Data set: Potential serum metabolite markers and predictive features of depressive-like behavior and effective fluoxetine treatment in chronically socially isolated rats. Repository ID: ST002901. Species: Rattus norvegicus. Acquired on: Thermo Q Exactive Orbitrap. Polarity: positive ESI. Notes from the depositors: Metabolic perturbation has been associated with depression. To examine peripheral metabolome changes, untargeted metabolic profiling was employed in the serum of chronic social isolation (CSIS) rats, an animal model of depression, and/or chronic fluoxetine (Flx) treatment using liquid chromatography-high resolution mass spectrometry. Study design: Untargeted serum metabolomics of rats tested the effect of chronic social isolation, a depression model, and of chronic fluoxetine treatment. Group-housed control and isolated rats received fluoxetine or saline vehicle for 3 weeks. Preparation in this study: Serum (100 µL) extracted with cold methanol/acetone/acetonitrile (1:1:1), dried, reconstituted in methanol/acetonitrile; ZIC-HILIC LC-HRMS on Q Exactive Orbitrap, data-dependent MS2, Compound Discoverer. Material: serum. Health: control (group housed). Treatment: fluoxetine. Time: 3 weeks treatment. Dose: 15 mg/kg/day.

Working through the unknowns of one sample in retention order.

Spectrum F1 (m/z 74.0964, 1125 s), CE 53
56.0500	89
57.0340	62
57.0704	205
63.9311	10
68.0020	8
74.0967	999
Composition C4H12N+; not identified further. Class: Organonitrogen compounds.
Peak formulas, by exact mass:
- 57.0704 C4H9+ (loss of NH3)
- 74.0967 C4H12N+ precursor

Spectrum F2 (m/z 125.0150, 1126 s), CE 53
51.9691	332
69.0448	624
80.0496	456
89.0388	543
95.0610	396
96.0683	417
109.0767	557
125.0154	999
Composition C7H6Cl+; not identified further. A better scan would help confirm this.

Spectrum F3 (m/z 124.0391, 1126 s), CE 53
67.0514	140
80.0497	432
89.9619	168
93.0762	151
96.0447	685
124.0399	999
Tentatively nicotinic acid, O=C(O)c1cccnc1 (C6H5NO2, [M+H]+). Class: Pyridines and derivatives. The spectrum may be mixed.
Peak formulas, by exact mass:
- 80.0497 C5H6N+ (loss of CO2)
- 96.0447 C5H6NO+ (loss of CO)
- 124.0399 C6H6NO2+ precursor
Possible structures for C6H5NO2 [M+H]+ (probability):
- nicotinic acid, O=C(O)c1cccnc1 (0.63)
- Isonicotinic acid, O=C(O)c1ccncc1 (0.13)
- not listed (0.24)
